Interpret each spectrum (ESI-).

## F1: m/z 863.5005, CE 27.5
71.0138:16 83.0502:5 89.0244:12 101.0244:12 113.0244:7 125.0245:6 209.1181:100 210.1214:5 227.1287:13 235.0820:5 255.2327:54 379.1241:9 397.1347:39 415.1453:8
Best ion formula, uncertain: C43H75O17-. Estimated probability 0.62.
Peak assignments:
- 71.0138 C3H3O2-
- 83.0502 C5H7O-
- 89.0244 C3H5O3-
- 101.0244 C4H5O3-
- 113.0244 C5H5O3-
- 125.0245 C6H5O3-
- 209.1181 C12H17O3-
- 227.1287 C12H19O4-
- 235.0820 C9H15O7-
- 255.2327 C16H31O2-
- 379.1241 C15H23O11-
- 397.1347 C15H25O12-
- 415.1453 C15H27O13-

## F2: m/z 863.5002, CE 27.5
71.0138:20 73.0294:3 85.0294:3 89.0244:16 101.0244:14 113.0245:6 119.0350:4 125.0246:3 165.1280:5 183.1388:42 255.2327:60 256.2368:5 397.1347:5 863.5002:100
Likely formula C43H76O17 ([M-H]-, ion C43H75O17-). Estimated probability 0.74.
Peak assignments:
- 71.0138 C3H3O2-
- 73.0294 C3H5O2-
- 85.0294 C4H5O2-
- 89.0244 C3H5O3-
- 101.0244 C4H5O3-
- 113.0245 C5H5O3-
- 119.0350 C4H7O4-
- 125.0246 C6H5O3-
- 165.1280 C11H17O-
- 183.1388 C11H19O2-
- 255.2327 C16H31O2-
- 397.1347 C15H25O12-
- 863.5002 precursor

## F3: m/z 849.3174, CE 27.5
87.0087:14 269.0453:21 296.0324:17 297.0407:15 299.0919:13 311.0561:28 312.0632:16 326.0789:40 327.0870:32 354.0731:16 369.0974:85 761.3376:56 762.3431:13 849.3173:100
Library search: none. Formula: undetermined. Small ions: 87.0087 C3H3O3-.
